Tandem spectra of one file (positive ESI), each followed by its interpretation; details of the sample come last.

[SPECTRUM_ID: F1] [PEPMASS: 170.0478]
(70.0651,8) (C4H8N+ loss of H4O4S)
(93.0571,2)
(108.0113,9) (C2H6NO2S+ loss of C2H6O2)
(134.0269,2)
(152.0375,68) (C4H10NO3S+ loss of H2O)
(159.0131,3)
(170.0481,100) (precursor)
END
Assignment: Tentatively 2-(2-hydroxyethylamino)ethanesulfonic acid, O=S(=O)(O)CCNCCO (C4H11NO4S, [M+H]+). Likely class: Organic sulfonic acids and derivatives. Estimated probability 0.58. Retention 6.4 min.
Candidates for C4H11NO4S [M+H]+, with the chance of each: 2-(2-hydroxyethylamino)ethanesulfonic acid, O=S(=O)(O)CCNCCO: 58%; something else: 42%

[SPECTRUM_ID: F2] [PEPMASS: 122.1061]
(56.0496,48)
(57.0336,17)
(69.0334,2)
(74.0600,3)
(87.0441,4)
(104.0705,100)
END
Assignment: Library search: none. No confident formula. Retention 6.3 min.

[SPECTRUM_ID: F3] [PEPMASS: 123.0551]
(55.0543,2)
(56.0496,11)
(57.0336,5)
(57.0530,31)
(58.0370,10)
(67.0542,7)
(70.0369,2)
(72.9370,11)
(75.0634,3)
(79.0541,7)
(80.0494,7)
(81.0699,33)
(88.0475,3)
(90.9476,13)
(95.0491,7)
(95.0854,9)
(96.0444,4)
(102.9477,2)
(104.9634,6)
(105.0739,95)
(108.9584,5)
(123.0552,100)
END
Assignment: Tentative composition C6H7N2O+. The call may need more than this one scan. Retention 6.1 min.

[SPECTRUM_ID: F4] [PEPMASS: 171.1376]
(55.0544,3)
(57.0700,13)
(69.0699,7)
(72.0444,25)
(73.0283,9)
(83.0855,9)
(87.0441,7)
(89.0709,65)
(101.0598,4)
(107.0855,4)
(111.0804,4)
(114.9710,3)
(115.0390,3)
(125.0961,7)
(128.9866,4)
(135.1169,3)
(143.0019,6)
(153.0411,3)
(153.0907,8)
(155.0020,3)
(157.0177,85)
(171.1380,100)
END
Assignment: Likely formula C10H18O2 ([M+H]+, ion C10H19O2+). Retention 6.1 min.

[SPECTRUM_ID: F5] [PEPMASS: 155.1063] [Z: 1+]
(67.0542,29) (C5H7+ loss of C4H8O2)
(81.0698,17) (C6H9+ loss of C3H6O2)
(83.0491,15) (C5H7O+ loss of C4H8O)
(90.9477,15)
(95.0490,11) (C6H7O+ loss of C3H8O)
(95.0855,38) (C7H11+ loss of C2H4O2)
(98.9842,36)
(104.9633,33)
(107.0604,18)
(108.9589,14)
(109.0648,14) (C7H9O+ loss of C2H6O)
(109.1012,100) (C8H13+ loss of CH2O2)
(111.0440,13) (C6H7O2+ loss of C3H8)
(113.0597,12) (C6H9O2+ loss of C3H6)
(122.9738,25)
(124.0630,11)
(127.0754,15) (C7H11O2+ loss of C2H4)
(127.1117,16) (C8H15O+ loss of CO)
(136.9895,14)
(137.0708,26)
(137.0959,19) (C9H13O+ loss of H2O)
(155.1065,43) (precursor)
END
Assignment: Likely formula C9H14O2 ([M+H]+, ion C9H15O2+). Estimated probability 0.87. Retention 6.4 min.

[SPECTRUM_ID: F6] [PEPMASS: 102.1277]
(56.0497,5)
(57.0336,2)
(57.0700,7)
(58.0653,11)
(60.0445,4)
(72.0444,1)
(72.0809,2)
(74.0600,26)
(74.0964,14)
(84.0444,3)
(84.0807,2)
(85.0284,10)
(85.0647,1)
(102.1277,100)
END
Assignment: Ion formula C6H16N+; adduct and structure open. Retention 6.3 min.

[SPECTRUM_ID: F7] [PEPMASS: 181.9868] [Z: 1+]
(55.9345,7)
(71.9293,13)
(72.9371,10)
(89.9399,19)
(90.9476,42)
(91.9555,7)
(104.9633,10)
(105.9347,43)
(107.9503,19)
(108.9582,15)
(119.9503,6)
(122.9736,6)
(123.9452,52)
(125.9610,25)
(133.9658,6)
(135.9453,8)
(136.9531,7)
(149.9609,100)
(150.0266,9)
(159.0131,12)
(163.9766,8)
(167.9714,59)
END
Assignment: Likely inorganic or metal-containing ion. Estimated probability 0.80. Retention 6.1 min.

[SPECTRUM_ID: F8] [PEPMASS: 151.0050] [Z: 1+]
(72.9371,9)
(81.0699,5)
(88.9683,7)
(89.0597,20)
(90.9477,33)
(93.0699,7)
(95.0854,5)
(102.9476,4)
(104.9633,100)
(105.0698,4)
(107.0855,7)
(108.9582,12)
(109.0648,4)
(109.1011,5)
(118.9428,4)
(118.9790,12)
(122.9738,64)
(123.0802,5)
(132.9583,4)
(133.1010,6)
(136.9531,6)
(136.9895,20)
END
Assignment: Likely inorganic or metal-containing ion. Estimated probability 0.80. Retention 6.2 min.

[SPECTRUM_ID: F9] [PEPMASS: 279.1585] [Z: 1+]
(57.0700,22) (C4H9+)
(95.0855,5) (C7H11+)
(104.0706,7)
(135.1177,5) (C10H15+)
(140.0608,6)
(149.0233,100) (C8H5O3+)
(158.0621,6)
(195.0804,5) (C14H11O+ loss of C2H12O3)
(211.9028,6)
(223.0752,14)
(279.1564,15) (precursor)
END
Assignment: [M+H]+ of C16H22O4; a weak lead is Dibutyl phthalate, CCCCOC(=O)c1ccccc1C(=O)OCCCC or something close to it. Estimated probability 0.61. Retention 6.2 min.
Candidates for C16H22O4 [M+H]+, with the chance of each: Dibutyl phthalate, CCCCOC(=O)c1ccccc1C(=O)OCCCC: 61%; Diisobutyl phthalate, CC(C)COC(=O)c1ccccc1C(=O)OCC(C)C: 14%; MEHP, CCCCC(CC)COC(=O)c1ccccc1C(=O)O: 3%; something else: 22%

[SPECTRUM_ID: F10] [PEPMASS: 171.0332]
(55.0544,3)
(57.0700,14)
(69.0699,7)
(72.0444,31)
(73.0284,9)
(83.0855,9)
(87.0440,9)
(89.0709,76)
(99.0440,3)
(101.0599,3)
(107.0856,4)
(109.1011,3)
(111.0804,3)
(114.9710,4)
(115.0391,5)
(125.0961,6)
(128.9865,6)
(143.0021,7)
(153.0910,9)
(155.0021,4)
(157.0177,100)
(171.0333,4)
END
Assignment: Reads as calcium adduct ion (CaC6H11O3+). Estimated probability 0.57. Retention 6.2 min.

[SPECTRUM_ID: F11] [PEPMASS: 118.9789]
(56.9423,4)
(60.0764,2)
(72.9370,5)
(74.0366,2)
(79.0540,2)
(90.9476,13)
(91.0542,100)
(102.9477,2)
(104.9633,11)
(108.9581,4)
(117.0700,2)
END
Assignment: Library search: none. No confident formula. Neutral losses: C2H4 to 90.9476. Retention 6.5 min.

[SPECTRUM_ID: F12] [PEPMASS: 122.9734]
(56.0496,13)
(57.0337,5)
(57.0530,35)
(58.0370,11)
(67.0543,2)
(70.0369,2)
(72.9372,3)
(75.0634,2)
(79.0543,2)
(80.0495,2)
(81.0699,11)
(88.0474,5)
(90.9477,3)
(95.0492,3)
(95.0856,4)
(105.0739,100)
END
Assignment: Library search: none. No confident formula. Retention 6.4 min.

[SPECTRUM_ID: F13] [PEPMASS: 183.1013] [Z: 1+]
(81.0698,8) (C6H9+)
(89.0596,25) (C4H9O2+ loss of C6H6O)
(93.0699,27) (C7H9+ loss of C3H6O3)
(95.0491,15) (C6H7O+ loss of C4H8O2)
(95.0855,13) (C7H11+ loss of C3H4O3)
(98.9841,75)
(99.0806,7) (C6H11O+ loss of C4H4O2)
(104.9633,7)
(105.0335,23) (C7H5O+ loss of C3H10O2)
(109.1012,11) (C8H13+ loss of C2H2O3)
(121.0647,100) (C8H9O+ loss of C2H6O2)
(121.1011,6) (C9H13+ loss of CH2O3)
(122.9739,7)
(123.0805,10) (C8H11O+ loss of C2H4O2)
(123.1169,9)
(127.0154,68)
(137.0959,13) (C9H13O+ loss of CH2O2)
(150.9689,10)
(155.0466,25)
(165.0909,14) (C10H13O2+ loss of H2O)
(165.1273,8)
(183.1016,22) (precursor)
END
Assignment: Likely formula C10H14O3 ([M+H]+, ion C10H15O3+). Estimated probability 0.84. Retention 6.4 min.
Candidates for C10H14O3 [M+H]+, with the chance of each: 2-(2-phenoxyethoxy)ethanol, OCCOCCOc1ccccc1: 23%; something else: 77%

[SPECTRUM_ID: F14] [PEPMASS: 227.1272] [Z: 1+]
(57.0700,3)
(71.0491,4)
(84.1068,3)
(85.0648,3)
(89.0597,29) (C4H9O2+)
(91.0541,6) (C7H7+)
(92.0573,4)
(93.0700,22) (C7H9+)
(95.0491,4) (C6H7O+)
(95.0854,5) (C7H11+)
(97.1010,3)
(99.0805,3)
(107.0855,3)
(109.1009,3)
(121.0648,100) (C8H9O+)
(135.1166,5) (C10H15+ loss of C2H4O4)
(139.0751,4) (C8H11O2+ loss of C4H8O2)
(149.1326,4) (C11H17+ loss of CH2O4)
(165.0911,16) (C10H13O2+ loss of C2H6O2)
(167.0706,3)
(209.1534,4)
(227.1262,6) (precursor)
END
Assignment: Likely formula C12H18O4 ([M+H]+, ion C12H19O4+). Estimated probability 0.81. Retention 6.3 min.
Candidates for C12H18O4 [M+H]+, with the chance of each: 2-[2-(2-phenoxyethoxy)ethoxy]ethanol, OCCOCCOCCOc1ccccc1: 43%; something else: 57%

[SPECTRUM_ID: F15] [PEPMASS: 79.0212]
(61.0108,19) (C2H5S+ loss of H2O)
(62.0186,5)
(62.9900,2)
(63.9978,54)
(79.0212,100) (precursor)
END
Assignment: C2H6OS, seen as [M+H]+; assigned to Dimethyl sulfoxide, C[S+](C)[O-]. Estimated probability 0.90. Retention 6.2 min.
Candidates for C2H6OS [M+H]+, with the chance of each: Dimethyl sulfoxide, C[S+](C)[O-]: 90%; something else: 10%

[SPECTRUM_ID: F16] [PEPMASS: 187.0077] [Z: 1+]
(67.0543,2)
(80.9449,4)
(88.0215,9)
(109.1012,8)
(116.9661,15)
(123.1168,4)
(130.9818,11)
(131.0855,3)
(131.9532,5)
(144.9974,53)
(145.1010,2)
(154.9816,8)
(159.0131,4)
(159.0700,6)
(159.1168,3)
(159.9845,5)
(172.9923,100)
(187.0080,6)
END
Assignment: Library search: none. No confident formula. Neutral losses: C2H2O to 144.9974. Retention 6.3 min.

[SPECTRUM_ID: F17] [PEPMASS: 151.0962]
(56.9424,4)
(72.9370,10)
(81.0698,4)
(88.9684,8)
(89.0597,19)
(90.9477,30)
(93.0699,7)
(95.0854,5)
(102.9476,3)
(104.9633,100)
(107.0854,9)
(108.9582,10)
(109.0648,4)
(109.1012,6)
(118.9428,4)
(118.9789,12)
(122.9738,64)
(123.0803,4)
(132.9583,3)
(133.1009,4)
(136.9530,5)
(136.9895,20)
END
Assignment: Likely formula C6H14O4 ([M+H]+, ion C6H15O4+). Much of the strong signal is not assigned to this ion. Retention 6.2 min.

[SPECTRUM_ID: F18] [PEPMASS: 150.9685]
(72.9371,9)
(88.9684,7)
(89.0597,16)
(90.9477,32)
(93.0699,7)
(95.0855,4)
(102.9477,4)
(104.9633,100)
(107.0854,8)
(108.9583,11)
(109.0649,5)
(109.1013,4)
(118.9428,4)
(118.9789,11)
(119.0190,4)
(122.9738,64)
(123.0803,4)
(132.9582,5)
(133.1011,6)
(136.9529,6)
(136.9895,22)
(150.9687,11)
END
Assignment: Likely inorganic or metal-containing ion. Estimated probability 0.80. Retention 6.2 min.

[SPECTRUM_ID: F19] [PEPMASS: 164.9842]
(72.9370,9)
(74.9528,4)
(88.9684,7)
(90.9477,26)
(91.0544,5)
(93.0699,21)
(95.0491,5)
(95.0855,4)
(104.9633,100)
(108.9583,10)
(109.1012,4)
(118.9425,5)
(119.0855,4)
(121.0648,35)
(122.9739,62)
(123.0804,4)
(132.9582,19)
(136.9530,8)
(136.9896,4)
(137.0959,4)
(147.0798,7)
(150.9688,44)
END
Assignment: Reads as iron adduct ion (FeC3H9O4+). Estimated probability 0.97. Retention 6.4 min.

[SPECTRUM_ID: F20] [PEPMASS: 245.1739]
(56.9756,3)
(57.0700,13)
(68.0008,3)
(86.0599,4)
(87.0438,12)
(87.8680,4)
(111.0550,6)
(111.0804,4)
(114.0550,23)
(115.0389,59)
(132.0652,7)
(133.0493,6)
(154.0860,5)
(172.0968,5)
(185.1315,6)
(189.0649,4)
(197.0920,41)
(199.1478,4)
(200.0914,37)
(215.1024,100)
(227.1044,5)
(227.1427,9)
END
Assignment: Tentative composition C13H25O4+. A better scan would help confirm this. Retention 6.6 min.

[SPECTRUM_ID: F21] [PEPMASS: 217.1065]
(55.0543,4)
(83.0491,6) (C5H7O+)
(83.0855,3)
(85.0647,5) (C5H9O+)
(87.0440,2)
(89.0232,2)
(89.0597,12) (C4H9O2+)
(101.0597,8) (C5H9O2+)
(102.0550,2)
(111.0440,37) (C6H7O2+)
(111.0804,2)
(127.0753,3)
(129.0545,13) (C6H9O3+ loss of C4H8O2)
(155.0701,100) (C8H11O3+ loss of C2H6O2)
(173.0807,76) (C8H13O4+ loss of C2H4O)
(189.0863,4)
(199.0964,9) (C10H15O4+ loss of H2O)
(217.1066,86) (precursor)
END
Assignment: [M+H]+ of C10H16O5; a weak lead is Lactone G (AA-DEG), O=C1CCCCC(=O)OCCOCCO1 or something close to it. Estimated probability 0.62. Retention 6.4 min.
Candidates for C10H16O5 [M+H]+, with the chance of each: Lactone G (AA-DEG), O=C1CCCCC(=O)OCCOCCO1: 47%; something else: 53%

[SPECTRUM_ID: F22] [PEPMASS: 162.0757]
(56.0497,5) (C3H6N+)
(57.0336,6) (C3H5O+)
(72.0443,7) (C3H6NO+ loss of C3H6O3)
(86.0599,10) (C4H8NO+ loss of C2H4O3)
(88.0393,12) (C3H6NO2+ loss of C3H6O2)
(98.0600,5) (C5H8NO+ loss of CH2O2 + H2O)
(103.9393,4)
(114.0549,25) (C5H8NO2+ loss of CH4O2)
(116.0704,13) (C5H10NO2+ loss of CH2O2)
(117.0697,6)
(119.8346,4)
(121.9495,4)
(130.0386,4)
(133.0647,7)
(133.9591,4)
(133.9779,4)
(134.0683,30)
(134.0810,100) (C5H12NO3+ loss of CO)
(137.8207,4)
(144.0654,87) (C6H10NO3+ loss of H2O)
(144.1013,5)
(162.0760,72) (precursor)
END
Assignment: Likely formula C6H11NO4 ([M+H]+, ion C6H12NO4+). Estimated probability 0.75. Retention 6.3 min.

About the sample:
Instrument: Q Exactive HF
Study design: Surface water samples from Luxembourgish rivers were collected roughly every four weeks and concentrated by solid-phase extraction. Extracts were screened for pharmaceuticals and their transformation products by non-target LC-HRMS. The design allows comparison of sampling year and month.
Setting: river, Luxembourg monitoring
Method: LC-HRMS Q Exactive HF, positive mode
Extract: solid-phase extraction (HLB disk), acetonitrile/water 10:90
Material: river surface water
Data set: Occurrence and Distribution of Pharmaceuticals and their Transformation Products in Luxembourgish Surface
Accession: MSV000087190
